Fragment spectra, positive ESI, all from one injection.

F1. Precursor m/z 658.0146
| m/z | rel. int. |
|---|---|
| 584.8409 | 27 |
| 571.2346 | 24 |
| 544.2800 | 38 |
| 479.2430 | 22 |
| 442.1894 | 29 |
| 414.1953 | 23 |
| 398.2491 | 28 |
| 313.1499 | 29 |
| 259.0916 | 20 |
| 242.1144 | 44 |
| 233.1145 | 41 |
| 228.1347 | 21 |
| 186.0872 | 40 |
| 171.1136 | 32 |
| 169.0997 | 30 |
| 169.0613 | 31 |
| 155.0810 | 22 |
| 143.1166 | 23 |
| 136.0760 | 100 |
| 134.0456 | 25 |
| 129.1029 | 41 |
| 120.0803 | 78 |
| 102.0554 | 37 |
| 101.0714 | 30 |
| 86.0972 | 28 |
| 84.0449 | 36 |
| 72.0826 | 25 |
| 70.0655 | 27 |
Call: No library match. No formula scored well. Fragments with one fitting formula: 102.0554 C4H8NO2+, 101.0714 C4H9N2O+, 86.0972 C5H12N+, 84.0449 C4H6NO+, 70.0655 C4H8N+. Possible markers: 86.0972 (leucine or isoleucine immonium), 84.0449 (glutamate or glutamine fragment), 70.0655 (proline immonium). RT = 219 s

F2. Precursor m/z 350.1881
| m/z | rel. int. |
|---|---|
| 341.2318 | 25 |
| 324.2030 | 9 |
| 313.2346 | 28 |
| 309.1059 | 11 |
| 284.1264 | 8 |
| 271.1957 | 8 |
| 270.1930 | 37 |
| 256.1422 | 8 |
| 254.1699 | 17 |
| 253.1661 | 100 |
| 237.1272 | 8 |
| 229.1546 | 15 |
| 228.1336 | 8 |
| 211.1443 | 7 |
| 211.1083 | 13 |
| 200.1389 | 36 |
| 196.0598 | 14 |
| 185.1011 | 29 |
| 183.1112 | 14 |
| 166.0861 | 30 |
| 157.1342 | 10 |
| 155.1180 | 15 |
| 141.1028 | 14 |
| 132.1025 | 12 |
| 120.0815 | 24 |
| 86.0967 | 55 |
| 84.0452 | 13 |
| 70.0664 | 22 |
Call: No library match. No formula scored well. Fragments with one fitting formula: 120.0815 C8H10N+, 86.0967 C5H12N+, 84.0452 C4H6NO+, 70.0664 C4H8N+. Possible markers: 120.0815 (phenylalanine immonium), 86.0967 (leucine or isoleucine immonium), 70.0664 (proline immonium). RT = 220 s

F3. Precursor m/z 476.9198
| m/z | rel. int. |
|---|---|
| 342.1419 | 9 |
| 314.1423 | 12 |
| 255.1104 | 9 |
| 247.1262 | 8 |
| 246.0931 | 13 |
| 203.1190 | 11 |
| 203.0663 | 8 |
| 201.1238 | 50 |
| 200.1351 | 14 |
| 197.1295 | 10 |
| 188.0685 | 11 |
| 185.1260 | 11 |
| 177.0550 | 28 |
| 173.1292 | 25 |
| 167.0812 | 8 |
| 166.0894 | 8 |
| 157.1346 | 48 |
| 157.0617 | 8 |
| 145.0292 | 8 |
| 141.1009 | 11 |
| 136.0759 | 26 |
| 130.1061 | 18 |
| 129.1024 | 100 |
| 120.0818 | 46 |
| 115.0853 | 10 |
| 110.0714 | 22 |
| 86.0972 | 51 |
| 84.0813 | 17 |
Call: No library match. No formula scored well. Fragments with one fitting formula: 120.0818 C8H10N+, 86.0972 C5H12N+, 84.0813 C5H10N+. Possible markers: 120.0818 (phenylalanine immonium), 86.0972 (leucine or isoleucine immonium), 84.0813 (lysine or pipecolate immonium). RT = 221 s

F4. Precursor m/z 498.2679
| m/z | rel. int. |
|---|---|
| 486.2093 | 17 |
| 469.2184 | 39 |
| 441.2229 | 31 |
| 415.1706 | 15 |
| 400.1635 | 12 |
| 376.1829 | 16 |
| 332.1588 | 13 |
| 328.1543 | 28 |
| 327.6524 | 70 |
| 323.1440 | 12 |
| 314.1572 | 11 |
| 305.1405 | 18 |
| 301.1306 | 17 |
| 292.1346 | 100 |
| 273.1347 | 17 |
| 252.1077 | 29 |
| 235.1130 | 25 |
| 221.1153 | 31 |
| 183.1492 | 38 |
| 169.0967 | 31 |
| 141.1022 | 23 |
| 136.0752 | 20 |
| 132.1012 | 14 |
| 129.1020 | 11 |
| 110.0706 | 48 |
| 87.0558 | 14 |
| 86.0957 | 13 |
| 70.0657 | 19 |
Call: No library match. No formula scored well. Fragments with one fitting formula: 87.0558 C3H7N2O+, 86.0957 C5H12N+, 70.0657 C4H8N+. Possible markers: 70.0657 (proline immonium). RT = 222 s

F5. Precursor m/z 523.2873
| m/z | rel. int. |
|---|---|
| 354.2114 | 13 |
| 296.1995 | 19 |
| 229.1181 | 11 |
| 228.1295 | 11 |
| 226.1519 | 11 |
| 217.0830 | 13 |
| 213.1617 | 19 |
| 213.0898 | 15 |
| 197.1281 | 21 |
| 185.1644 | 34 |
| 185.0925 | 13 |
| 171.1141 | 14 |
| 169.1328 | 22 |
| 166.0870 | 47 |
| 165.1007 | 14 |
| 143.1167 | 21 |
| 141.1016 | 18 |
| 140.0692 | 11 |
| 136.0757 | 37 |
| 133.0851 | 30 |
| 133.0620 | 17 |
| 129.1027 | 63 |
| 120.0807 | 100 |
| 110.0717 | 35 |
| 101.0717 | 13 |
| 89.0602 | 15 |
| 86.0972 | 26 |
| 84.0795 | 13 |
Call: Best ion formula, uncertain: C24H39N6O7+. This spectrum alone may not be enough to confirm it. RT = 222 s.
Peaks:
  229.1181: C10H17N2O4+
  228.1295: C5H18N5O5+
  226.1519: C6H20N5O4+
  213.1617: C11H21N2O2+
  197.1281: C10H17N2O2+
  185.1644: C10H21N2O+
  185.0925: C8H13N2O3+
  171.1141: C8H15N2O2+
  166.0870: C9H12NO2+
  141.1016: C7H13N2O+
  136.0757: C8H10NO+
  133.0620: C4H9N2O3+
  129.1027: C6H13N2O+
  120.0807: C8H10N+
  110.0717: C5H8N3+
  101.0717: C4H9N2O+
  86.0972: C5H12N+

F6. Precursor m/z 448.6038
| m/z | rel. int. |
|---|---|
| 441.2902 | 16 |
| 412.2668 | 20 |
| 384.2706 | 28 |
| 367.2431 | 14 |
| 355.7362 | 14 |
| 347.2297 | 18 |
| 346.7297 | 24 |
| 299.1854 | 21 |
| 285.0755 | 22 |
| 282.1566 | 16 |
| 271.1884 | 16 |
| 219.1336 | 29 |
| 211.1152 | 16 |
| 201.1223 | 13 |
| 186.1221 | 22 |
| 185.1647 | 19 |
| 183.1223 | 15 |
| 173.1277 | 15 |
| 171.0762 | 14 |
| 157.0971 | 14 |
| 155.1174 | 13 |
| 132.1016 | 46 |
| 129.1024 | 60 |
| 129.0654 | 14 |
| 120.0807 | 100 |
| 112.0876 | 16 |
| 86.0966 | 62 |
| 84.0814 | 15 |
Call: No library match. No formula scored well. Fragments with one fitting formula: 86.0966 C5H12N+, 84.0814 C5H10N+. Possible markers: 86.0966 (leucine or isoleucine immonium), 84.0814 (lysine or pipecolate immonium). RT = 224 s

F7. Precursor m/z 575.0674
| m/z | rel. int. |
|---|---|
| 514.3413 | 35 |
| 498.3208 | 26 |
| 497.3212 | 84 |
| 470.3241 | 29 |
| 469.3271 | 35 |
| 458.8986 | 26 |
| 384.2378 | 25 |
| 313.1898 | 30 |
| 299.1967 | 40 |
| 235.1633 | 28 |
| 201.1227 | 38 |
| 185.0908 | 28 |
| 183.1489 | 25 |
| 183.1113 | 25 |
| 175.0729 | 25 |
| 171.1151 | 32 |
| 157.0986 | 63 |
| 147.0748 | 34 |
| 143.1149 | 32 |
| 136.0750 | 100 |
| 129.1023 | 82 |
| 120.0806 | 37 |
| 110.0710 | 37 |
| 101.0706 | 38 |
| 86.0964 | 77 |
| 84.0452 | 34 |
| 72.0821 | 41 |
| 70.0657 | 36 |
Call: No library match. No formula scored well. Fragments with one fitting formula: 101.0706 C4H9N2O+, 86.0964 C5H12N+, 84.0452 C4H6NO+, 72.0821 C4H10N+, 70.0657 C4H8N+. Possible markers: 86.0964 (leucine or isoleucine immonium), 84.0452 (glutamate or glutamine fragment), 70.0657 (proline immonium). RT = 224 s

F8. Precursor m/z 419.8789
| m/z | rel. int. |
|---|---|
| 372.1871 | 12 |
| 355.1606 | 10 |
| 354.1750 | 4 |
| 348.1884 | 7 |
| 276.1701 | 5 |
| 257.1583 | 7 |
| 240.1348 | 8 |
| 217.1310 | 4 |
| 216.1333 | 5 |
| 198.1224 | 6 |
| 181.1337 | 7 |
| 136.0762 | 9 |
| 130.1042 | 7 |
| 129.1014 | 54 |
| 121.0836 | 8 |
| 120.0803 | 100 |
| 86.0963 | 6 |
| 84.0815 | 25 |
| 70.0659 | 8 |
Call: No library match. No formula scored well. Fragments with one fitting formula: 86.0963 C5H12N+, 84.0815 C5H10N+, 70.0659 C4H8N+. Possible markers: 84.0815 (lysine or pipecolate immonium). RT = 225 s

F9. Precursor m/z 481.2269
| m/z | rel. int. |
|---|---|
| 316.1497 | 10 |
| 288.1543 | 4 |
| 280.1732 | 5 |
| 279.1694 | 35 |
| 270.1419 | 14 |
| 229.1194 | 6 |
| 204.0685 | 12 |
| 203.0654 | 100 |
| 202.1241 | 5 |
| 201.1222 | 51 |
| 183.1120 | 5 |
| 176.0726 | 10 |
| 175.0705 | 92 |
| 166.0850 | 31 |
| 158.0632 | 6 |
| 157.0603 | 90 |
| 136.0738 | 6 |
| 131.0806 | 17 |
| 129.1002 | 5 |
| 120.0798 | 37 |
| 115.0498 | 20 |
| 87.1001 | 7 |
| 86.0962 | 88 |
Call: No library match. No formula scored well. Fragments with one fitting formula: 131.0806 C5H11N2O2+, 115.0498 C4H7N2O2+, 86.0962 C5H12N+. Possible markers: 86.0962 (leucine or isoleucine immonium). RT = 227 s

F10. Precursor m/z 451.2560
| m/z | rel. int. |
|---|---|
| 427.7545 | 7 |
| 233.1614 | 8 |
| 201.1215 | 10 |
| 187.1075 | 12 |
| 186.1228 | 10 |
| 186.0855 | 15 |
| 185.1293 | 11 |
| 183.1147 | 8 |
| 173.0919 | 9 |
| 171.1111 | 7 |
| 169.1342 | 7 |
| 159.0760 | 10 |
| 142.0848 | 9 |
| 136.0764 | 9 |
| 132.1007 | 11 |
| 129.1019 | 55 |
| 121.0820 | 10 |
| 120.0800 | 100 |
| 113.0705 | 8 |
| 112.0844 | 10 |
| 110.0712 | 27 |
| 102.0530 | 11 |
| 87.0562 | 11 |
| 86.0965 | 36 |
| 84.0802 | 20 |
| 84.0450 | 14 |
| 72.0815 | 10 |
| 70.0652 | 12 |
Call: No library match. No formula scored well. Fragments with one fitting formula: 87.0562 C3H7N2O+, 86.0965 C5H12N+, 84.0802 C5H10N+, 84.0450 C4H6NO+, 72.0815 C4H10N+, 70.0652 C4H8N+. Possible markers: 86.0965 (leucine or isoleucine immonium), 84.0802 (lysine or pipecolate immonium). RT = 227 s

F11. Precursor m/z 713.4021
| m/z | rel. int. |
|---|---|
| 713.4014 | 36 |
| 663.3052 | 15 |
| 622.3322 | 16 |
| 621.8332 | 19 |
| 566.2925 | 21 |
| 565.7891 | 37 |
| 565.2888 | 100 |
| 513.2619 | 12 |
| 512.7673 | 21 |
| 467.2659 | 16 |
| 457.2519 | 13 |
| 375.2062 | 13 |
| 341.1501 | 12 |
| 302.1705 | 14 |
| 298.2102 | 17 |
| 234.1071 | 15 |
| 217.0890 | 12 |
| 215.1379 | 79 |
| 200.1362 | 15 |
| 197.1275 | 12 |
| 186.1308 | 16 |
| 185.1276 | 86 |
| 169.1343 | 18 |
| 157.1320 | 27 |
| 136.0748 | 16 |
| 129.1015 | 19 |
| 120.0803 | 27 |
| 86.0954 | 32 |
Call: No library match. No formula scored well. Fragments with one fitting formula: 86.0954 C5H12N+. Possible markers: 86.0954 (leucine or isoleucine immonium). RT = 227 s

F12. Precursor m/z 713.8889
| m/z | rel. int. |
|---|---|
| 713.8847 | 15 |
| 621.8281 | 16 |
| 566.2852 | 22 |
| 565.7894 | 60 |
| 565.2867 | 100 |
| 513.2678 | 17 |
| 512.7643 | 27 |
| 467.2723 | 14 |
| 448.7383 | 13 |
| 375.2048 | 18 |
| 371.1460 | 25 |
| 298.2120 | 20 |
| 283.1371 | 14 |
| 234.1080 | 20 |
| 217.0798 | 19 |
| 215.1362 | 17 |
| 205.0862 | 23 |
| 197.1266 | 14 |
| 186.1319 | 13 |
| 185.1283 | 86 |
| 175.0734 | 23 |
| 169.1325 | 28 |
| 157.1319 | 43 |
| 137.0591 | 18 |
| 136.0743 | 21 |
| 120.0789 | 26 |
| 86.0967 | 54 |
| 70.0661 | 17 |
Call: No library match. No formula scored well. Fragments with one fitting formula: 86.0967 C5H12N+, 70.0661 C4H8N+. Possible markers: 86.0967 (leucine or isoleucine immonium), 70.0661 (proline immonium). RT = 228 s

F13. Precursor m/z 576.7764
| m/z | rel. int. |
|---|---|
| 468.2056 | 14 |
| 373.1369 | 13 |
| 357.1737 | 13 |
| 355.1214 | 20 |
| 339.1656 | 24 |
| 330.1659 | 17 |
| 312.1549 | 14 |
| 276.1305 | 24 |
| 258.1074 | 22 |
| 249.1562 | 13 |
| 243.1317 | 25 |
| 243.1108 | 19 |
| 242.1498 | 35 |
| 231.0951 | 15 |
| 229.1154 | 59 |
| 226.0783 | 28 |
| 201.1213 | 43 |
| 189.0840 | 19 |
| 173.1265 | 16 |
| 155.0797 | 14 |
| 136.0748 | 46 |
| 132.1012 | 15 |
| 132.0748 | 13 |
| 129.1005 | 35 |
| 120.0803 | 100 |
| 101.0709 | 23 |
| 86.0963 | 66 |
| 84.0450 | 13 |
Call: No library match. No formula scored well. Fragments with one fitting formula: 101.0709 C4H9N2O+, 86.0963 C5H12N+, 84.0450 C4H6NO+. Possible markers: 86.0963 (leucine or isoleucine immonium). RT = 230 s

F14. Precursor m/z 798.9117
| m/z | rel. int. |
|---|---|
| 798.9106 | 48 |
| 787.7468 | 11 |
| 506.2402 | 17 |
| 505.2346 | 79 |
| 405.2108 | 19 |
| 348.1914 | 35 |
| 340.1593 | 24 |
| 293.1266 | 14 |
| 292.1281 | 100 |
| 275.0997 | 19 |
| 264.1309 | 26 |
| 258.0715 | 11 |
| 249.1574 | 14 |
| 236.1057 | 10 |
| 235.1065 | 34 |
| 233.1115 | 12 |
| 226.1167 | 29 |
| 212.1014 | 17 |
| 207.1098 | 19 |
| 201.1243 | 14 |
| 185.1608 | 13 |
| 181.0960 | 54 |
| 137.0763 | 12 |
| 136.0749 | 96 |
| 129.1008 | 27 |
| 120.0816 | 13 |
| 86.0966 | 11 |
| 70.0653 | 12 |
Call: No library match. No formula scored well. Fragments with one fitting formula: 120.0816 C8H10N+, 86.0966 C5H12N+, 70.0653 C4H8N+. RT = 231 s

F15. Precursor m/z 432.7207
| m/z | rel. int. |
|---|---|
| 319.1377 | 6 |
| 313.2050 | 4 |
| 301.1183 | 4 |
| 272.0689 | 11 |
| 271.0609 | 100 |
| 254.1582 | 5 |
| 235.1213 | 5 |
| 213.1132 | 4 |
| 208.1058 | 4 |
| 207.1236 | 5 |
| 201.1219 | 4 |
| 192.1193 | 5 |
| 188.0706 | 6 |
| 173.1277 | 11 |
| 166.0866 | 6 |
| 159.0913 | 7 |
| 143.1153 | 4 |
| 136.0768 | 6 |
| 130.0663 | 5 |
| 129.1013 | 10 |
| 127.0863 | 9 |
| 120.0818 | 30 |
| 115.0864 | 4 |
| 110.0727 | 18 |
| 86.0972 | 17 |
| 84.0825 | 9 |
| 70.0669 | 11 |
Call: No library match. No formula scored well. Fragments with one fitting formula: 130.0663 C9H8N+, 120.0818 C8H10N+, 86.0972 C5H12N+. Possible markers: 120.0818 (phenylalanine immonium), 86.0972 (leucine or isoleucine immonium). RT = 232 s

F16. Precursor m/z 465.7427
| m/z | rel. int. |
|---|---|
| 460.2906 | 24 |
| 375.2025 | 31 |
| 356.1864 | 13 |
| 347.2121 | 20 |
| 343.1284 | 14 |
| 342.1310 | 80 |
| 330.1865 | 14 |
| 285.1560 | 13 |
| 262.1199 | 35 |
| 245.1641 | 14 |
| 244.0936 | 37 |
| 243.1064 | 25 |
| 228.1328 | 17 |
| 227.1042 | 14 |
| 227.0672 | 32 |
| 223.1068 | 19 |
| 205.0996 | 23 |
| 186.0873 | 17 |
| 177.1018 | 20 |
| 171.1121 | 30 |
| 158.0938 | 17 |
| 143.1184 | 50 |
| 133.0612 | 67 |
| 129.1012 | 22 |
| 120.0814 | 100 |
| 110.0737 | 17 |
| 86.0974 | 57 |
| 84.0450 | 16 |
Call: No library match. No formula scored well. Fragments with one fitting formula: 120.0814 C8H10N+, 86.0974 C5H12N+, 84.0450 C4H6NO+. Possible markers: 120.0814 (phenylalanine immonium), 86.0974 (leucine or isoleucine immonium), 84.0450 (glutamate or glutamine fragment). RT = 233 s

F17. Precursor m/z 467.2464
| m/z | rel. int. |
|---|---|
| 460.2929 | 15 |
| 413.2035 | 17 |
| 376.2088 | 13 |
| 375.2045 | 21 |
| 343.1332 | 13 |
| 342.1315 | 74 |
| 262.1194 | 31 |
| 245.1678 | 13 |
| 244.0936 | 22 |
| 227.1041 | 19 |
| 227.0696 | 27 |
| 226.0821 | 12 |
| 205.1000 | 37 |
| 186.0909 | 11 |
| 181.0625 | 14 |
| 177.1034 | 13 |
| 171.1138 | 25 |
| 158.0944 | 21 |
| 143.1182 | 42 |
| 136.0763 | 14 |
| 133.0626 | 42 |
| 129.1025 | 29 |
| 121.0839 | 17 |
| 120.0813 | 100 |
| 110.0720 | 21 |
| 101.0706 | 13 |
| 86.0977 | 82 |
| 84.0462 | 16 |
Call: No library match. No formula scored well. Fragments with one fitting formula: 120.0813 C8H10N+, 101.0706 C4H9N2O+, 86.0977 C5H12N+. Possible markers: 120.0813 (phenylalanine immonium), 86.0977 (leucine or isoleucine immonium). RT = 233 s

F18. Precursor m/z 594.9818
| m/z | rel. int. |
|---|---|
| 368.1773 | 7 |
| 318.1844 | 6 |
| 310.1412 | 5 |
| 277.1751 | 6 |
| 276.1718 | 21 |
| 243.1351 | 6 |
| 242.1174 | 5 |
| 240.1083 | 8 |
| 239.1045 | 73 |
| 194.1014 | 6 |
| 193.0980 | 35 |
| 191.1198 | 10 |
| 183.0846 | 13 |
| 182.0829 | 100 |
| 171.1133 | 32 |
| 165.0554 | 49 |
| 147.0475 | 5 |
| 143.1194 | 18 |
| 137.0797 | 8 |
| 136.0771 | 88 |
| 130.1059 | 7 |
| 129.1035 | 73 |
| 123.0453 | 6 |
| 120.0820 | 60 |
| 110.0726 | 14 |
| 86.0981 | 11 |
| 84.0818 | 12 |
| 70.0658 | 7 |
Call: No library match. No formula scored well. Fragments with one fitting formula: 143.1194 C7H15N2O+, 136.0771 C8H10NO+, 129.1035 C6H13N2O+, 123.0453 C7H7O2+, 120.0820 C8H10N+, 86.0981 C5H12N+, 84.0818 C5H10N+, 70.0658 C4H8N+. Possible markers: 136.0771 (tyrosine immonium), 120.0820 (phenylalanine immonium). RT = 233 s

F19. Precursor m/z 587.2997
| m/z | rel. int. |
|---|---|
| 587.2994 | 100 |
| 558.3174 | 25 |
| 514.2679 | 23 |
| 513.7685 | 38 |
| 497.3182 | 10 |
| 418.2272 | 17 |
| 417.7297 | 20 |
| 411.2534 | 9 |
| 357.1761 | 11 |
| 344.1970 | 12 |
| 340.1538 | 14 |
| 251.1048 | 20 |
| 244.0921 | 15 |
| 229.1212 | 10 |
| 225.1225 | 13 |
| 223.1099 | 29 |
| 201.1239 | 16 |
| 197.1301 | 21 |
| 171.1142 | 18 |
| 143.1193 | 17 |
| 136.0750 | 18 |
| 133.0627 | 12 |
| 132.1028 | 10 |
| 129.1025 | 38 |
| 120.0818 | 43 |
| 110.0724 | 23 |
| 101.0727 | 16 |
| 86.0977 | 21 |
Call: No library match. No formula scored well. Fragments with one fitting formula: 143.1193 C7H15N2O+, 120.0818 C8H10N+, 101.0727 C4H9N2O+, 86.0977 C5H12N+. Possible markers: 120.0818 (phenylalanine immonium), 86.0977 (leucine or isoleucine immonium). RT = 234 s

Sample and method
Source given for the study: food metagenome
Instrument: maXis
Study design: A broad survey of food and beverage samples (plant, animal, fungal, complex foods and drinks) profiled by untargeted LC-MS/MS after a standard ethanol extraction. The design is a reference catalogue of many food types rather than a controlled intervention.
Run details: food category: food_source_plant; extract: ethanol-water (19:1); setting: solid material, frozen; material: Hummus; method: C18 reverse phase UHPLC, ESI positive, Bruker maXis impact HD
Title: GFOP - Food - Beverage - Data set 1
